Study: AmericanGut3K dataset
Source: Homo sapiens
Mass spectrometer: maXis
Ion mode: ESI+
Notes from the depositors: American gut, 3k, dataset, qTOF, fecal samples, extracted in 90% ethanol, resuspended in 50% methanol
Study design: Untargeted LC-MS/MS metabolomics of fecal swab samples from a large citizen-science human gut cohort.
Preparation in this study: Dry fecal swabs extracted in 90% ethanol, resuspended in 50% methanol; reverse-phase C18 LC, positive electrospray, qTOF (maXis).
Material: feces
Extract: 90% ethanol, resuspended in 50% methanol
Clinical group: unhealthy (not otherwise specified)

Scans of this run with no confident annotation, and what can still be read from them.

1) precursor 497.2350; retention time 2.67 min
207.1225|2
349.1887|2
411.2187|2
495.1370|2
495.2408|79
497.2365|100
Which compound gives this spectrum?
The ion is C20H42KO11+. Another ion of the same compound would help confirm this.

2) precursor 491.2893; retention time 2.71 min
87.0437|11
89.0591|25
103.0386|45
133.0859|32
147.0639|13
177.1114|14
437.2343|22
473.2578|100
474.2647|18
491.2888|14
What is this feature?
Ion formula probably C28H44O5P+. This spectrum alone may not be enough to confirm it.

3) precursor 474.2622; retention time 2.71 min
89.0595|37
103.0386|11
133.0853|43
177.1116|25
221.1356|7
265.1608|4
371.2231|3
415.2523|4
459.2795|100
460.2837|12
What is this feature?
Fragments with one fitting formula: 103.0386 C4H7O3+, 89.0595 C4H9O2+. No confident formula. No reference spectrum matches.

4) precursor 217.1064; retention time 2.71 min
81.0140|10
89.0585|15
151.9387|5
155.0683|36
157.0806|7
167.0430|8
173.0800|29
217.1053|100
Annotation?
Ion formula probably C10H17O5+. A better scan would help confirm this.

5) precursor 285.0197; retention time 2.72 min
92.0492|11 "C6H6N+ (loss of C4H4ClN3O2S)"
108.0445|12 "C6H6NO+ (loss of C4H4ClN3OS)"
130.0162|9 "C4H5ClN3+ (loss of C6H5NO2S)"
140.8591|2
151.1534|2
156.0102|100 "C6H6NO2S+ (loss of C4H4ClN3)"
157.0146|5
219.0425|2
282.0052|2
285.0201|47 "precursor"
Identity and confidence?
Likely Sulfachloropyridazine, Nc1ccc(S(=O)(=O)Nc2ccc(Cl)nn2)cc1 (C10H9ClN4O2S, [M+H]+). Class: Benzene and substituted derivatives.
Candidates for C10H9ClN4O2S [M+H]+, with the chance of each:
Sulfachloropyridazine, Nc1ccc(S(=O)(=O)Nc2ccc(Cl)nn2)cc1 (0.89)
Sulfaclozine, Nc1ccc(S(=O)(=O)Nc2cncc(Cl)n2)cc1 (0.04)
something else (0.07)

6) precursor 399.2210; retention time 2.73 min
89.0601|100 "C4H9O2+"
90.0647|12
133.0852|95
161.0811|13 "C7H13O4+"
177.1133|70
205.1069|22 "C9H17O5+ (loss of C8H18O5)"
371.2298|68
372.2282|16
377.0029|26
399.2239|27 "precursor"
Best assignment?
C17H35O10+; most likely C17H34O10 as [M+H]+. No structure assigned.
Candidates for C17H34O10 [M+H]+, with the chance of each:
O=C(O)CCOCCOCCOCCOCCOCCOCCOCCO (0.45)
COC(=O)COCCOCCOCCOCCOCCOCCOCCO (0.05)
something else (0.50)

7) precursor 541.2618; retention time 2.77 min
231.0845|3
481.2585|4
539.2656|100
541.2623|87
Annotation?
The ion is C22H46KO12+. Another ion of the same compound would help confirm this.

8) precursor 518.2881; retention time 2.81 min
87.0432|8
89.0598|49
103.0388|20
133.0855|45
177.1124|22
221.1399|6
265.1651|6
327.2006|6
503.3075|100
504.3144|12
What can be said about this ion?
Fragments with one fitting formula: 103.0388 C4H7O3+, 89.0598 C4H9O2+, 87.0432 C4H7O2+. No confident formula. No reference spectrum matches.

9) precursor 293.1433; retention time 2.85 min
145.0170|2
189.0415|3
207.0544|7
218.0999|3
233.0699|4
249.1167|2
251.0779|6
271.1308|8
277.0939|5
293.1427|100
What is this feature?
Probably not a sample metabolite as such: calcium adduct ion, CaC15H25O3+.

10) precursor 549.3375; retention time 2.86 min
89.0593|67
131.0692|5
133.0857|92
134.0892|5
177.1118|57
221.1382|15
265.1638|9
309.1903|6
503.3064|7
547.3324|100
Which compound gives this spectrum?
Fragments with one fitting formula: 89.0593 C4H9O2+. No confident formula. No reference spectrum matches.

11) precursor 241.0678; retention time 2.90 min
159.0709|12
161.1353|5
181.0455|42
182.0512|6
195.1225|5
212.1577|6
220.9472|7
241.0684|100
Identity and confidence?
The ion is C9H14NaO6+. A better scan would help confirm this.

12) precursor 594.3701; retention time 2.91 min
87.0433|9 "C4H7O2+"
89.0594|78 "C4H9O2+"
133.0854|90
134.0884|7
177.1112|47
221.1371|17 "C10H21O5+"
265.1642|12 "C12H25O6+"
309.1907|9 "C14H29O7+"
591.3566|100
592.3620|38
What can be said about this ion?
C25H56NO14+; most likely C25H52O14 as [M+NH4]+. No structure assigned. Class: Organooxygen compounds.
Candidates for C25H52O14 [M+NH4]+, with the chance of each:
OCCOCCOCCOCCOCCOCCOCCOCCOCCOCCOCCOCCOCO (in silico) (0.08)
OCCOCCOCCOCCOCCOCCOCCOCCOCCOCCOCCOCC(O)CO (in silico) (0.05)
something else (0.87)

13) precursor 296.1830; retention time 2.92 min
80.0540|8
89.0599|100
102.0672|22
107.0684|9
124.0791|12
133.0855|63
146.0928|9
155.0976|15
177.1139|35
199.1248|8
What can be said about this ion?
Fragments with one fitting formula: 89.0599 C4H9O2+. No confident formula. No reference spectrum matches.

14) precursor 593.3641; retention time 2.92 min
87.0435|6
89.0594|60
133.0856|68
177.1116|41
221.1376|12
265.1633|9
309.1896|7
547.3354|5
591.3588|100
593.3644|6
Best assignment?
Fragments with one fitting formula: 89.0594 C4H9O2+, 87.0435 C4H7O2+. No confident formula. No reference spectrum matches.

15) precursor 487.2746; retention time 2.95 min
89.0596|90 "C4H9O2+"
133.0860|100
134.0903|19
161.0820|28
177.1120|58
205.1082|46
308.9030|10
459.2821|36
479.2418|14
487.2740|30 "precursor"
Identity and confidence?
The ion is C21H43O12+. A better scan would help confirm this.

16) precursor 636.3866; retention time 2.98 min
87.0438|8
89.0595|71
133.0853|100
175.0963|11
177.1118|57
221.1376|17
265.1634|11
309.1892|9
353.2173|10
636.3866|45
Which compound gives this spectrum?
Fragments with one fitting formula: 89.0595 C4H9O2+, 87.0438 C4H7O2+. Ranked ion formulas (unconfirmed): C31H59NO10P+ (score 0.17, explains 93%). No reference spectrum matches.

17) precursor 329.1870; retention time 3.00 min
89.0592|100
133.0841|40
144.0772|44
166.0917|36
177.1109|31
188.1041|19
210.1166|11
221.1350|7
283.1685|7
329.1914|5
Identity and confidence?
Ion formula probably C19H25N2O3+. A better scan would help confirm this.

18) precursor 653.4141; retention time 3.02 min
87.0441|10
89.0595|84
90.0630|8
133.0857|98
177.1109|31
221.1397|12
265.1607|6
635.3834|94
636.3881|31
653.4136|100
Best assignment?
Fragments with one fitting formula: 89.0595 C4H9O2+, 87.0441 C4H7O2+. No confident formula. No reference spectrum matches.

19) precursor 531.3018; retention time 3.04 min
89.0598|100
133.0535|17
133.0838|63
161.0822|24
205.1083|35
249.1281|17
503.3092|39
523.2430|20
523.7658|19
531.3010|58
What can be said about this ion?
Ion formula probably C23H47O13+. A better scan would help confirm this.

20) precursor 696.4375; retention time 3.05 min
89.0599|12 "C4H9O2+"
133.0854|16
177.1117|5
178.1131|1
221.1389|1 "C10H21O5+"
265.1603|1
679.4125|22 "C30H63O16+ (loss of NH3)"
680.4155|5
681.4130|2
696.4374|100 "precursor"
Which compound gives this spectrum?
Likely HO-PEG15-OH, OCCOCCOCCOCCOCCOCCOCCOCCOCCOCCOCCOCCOCCOCCOCCO (C30H62O16, [M+NH4]+). Class: Organooxygen compounds.
Candidates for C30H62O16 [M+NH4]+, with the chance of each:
HO-PEG15-OH, OCCOCCOCCOCCOCCOCCOCCOCCOCCOCCOCCOCCOCCOCCOCCO (0.76)
something else (0.24)

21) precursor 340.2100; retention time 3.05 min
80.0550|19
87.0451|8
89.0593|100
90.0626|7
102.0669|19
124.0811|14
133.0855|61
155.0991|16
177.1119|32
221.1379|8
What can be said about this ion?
Fragments with one fitting formula: 89.0593 C4H9O2+. Ranked ion formulas (unconfirmed): C18H30NO5+ (score 0.13, explains 60%). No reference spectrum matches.

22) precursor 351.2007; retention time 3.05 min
89.0595|100 "C4H9O2+"
133.0847|57
144.0772|47
166.0902|51
175.0950|7 "C8H15O4+ (loss of C8H16O4)"
177.1118|40
188.1003|18
210.1188|10
221.1410|12
340.7057|8
What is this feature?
C16H31O8+; most likely C16H30O8 as [M+H]+. No structure assigned. A better scan would help confirm this.

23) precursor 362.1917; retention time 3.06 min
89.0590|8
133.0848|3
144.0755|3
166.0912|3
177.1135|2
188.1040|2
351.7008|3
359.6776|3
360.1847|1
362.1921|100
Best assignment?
Fragments with one fitting formula: 144.0755 C5H10N3O2+, 89.0590 C4H9O2+. No confident formula. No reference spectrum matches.

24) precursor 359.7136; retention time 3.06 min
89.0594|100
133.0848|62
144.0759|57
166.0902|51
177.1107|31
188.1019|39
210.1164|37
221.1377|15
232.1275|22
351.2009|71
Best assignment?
Fragments with one fitting formula: 144.0759 C5H10N3O2+, 89.0594 C4H9O2+. No confident formula. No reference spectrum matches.

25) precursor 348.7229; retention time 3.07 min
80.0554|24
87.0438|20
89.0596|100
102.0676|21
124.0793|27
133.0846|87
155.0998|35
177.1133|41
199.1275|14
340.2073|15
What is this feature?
Fragments with one fitting formula: 89.0596 C4H9O2+, 87.0438 C4H7O2+. No confident formula. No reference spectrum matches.

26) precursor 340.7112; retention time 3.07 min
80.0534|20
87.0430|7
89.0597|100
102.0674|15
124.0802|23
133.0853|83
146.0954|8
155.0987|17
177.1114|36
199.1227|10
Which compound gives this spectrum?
Fragments with one fitting formula: 89.0597 C4H9O2+, 87.0430 C4H7O2+. No confident formula. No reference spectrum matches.

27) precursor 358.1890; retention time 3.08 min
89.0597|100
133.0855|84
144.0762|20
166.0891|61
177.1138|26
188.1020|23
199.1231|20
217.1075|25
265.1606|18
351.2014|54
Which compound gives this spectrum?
Fragments with one fitting formula: 89.0597 C4H9O2+. No confident formula. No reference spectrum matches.

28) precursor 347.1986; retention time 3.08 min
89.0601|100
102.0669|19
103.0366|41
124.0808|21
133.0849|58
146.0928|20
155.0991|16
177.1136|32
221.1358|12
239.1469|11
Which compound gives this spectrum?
Fragments with one fitting formula: 89.0601 C4H9O2+. No confident formula. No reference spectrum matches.

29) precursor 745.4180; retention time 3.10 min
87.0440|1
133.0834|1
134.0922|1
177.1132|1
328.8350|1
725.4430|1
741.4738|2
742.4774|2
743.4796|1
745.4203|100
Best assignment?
Ion formula probably C32H66NaO17+. A better scan would help confirm this.

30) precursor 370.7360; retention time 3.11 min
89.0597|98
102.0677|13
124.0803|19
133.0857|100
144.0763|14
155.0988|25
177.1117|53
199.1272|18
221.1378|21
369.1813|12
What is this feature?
Fragments with one fitting formula: 89.0597 C4H9O2+. No confident formula. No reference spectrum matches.

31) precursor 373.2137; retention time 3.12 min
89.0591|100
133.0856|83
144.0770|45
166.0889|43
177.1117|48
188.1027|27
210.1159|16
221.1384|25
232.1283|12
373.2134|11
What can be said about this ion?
Probably not a sample metabolite as such: magnesium adduct ion, MgC11H33N4O8+.

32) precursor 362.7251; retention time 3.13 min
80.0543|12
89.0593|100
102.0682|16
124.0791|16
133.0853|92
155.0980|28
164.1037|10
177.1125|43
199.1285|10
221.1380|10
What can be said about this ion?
Fragments with one fitting formula: 89.0593 C4H9O2+. No confident formula. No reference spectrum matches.

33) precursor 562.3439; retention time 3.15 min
87.0438|69 "C4H7O2+"
89.0602|37 "C4H9O2+"
133.0839|6
134.0882|6
161.0885|6
177.1109|14
501.2928|5
545.3159|40 "C24H49O13+ (loss of NH3)"
546.3297|6
562.3427|100 "precursor"
Identity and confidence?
Ion formula probably C24H52NO13+.

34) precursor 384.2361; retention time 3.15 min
80.0540|21
87.0425|15
89.0592|100 "C4H9O2+"
102.0663|22
124.0806|17
133.0850|85
146.0953|20 "C10H12N+"
155.0987|27
177.1117|59
199.1256|36
Best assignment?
Ion formula probably C20H34NO6+. A better scan would help confirm this.
